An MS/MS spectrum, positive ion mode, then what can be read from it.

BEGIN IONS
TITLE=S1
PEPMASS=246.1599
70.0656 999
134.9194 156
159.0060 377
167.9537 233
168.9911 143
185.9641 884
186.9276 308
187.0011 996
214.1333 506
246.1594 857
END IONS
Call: Neutral losses: CH4O to 214.1333. Low-mass fragments fit 70.0656 C4H8N+. Commonly read as 70.0656 (proline immonium), though other structures fit. No confident formula. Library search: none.
